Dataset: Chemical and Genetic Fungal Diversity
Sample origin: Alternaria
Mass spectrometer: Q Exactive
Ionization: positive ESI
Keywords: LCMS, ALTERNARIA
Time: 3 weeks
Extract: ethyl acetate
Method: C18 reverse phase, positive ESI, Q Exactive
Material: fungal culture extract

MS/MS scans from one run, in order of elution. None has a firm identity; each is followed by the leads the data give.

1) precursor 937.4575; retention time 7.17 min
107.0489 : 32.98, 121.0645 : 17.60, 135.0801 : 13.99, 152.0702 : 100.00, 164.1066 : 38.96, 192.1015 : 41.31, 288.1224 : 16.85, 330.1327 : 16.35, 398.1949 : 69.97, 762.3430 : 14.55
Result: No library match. No confident formula. Low-mass fragments fit 164.1066 C10H14NO+, 152.0702 C8H10NO2+, 107.0489 C7H7O+.

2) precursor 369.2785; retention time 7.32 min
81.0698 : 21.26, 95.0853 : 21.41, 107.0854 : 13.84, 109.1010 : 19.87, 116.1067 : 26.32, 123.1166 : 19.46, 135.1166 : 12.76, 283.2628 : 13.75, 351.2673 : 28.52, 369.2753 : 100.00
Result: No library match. No confident formula. Neutral losses: H2O to 351.2673. Low-mass fragments fit 116.1067 C6H14NO+, 95.0853 C7H11+, 81.0698 C6H9+.

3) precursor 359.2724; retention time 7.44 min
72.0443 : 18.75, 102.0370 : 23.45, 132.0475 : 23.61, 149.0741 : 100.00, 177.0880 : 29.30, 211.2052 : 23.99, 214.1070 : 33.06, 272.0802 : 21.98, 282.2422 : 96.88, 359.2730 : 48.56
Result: Fragment formulas: 282.2422 C17H32NO2+, 211.2052 C14H27O+, 149.0741 C5H13N2OS+. Ion C19H39N2O2S+, likely [M+H]+ of C19H38N2O2S; structure open. Estimated probability 0.90.
Candidates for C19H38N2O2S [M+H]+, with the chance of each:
- CCCCCCCCCCCCCC(=O)NCCC(=O)NCCS (in silico) 0.20
- something else 0.80

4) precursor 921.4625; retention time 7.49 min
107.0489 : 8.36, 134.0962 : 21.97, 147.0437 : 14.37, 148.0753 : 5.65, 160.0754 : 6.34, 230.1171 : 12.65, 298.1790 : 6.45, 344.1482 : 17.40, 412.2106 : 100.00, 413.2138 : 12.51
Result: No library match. No confident formula. Low-mass fragments fit 134.0962 C9H12N+, 107.0489 C7H7O+.

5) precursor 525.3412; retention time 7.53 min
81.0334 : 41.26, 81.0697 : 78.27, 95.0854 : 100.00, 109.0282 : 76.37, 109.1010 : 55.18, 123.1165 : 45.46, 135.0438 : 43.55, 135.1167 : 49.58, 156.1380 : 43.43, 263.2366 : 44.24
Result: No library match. No confident formula. Low-mass fragments fit 109.0282 C6H5O2+, 95.0854 C7H11+, 81.0697 C6H9+.

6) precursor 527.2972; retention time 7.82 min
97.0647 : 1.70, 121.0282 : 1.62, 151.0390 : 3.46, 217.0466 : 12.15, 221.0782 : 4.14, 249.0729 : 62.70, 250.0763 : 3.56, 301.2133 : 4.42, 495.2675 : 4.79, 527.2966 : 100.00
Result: Main product ions: 301.2133 C18H30NaO2+, 249.0729 C11H14NaO5+, 221.0782 C10H14NaO4+, 217.0466 C10H10NaO4+, 151.0390 C8H7O3+. Best ion formula, uncertain: C29H44NaO7+. Estimated probability 0.51.

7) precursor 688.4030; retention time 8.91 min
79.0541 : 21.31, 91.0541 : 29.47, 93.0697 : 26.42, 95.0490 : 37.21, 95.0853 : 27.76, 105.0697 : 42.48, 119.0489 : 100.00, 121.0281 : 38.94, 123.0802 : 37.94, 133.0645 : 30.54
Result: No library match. Ranked ion formulas (unconfirmed): C38H58NO10+ 0.39. Low-mass fragments fit 123.0802 C8H11O+, 105.0697 C8H9+, 95.0490 C6H7O+.

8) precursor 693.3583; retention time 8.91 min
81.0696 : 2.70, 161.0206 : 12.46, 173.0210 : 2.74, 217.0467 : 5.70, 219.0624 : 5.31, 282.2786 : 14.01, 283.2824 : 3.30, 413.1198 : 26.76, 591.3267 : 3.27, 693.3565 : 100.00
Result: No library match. No confident formula. Low-mass fragments fit 81.0696 C6H9+.

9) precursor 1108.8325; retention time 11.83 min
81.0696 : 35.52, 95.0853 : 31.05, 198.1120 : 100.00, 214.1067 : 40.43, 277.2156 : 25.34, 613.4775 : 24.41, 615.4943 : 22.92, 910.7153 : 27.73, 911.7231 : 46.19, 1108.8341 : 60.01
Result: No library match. No confident formula. Low-mass fragments fit 95.0853 C7H11+, 81.0696 C6H9+.
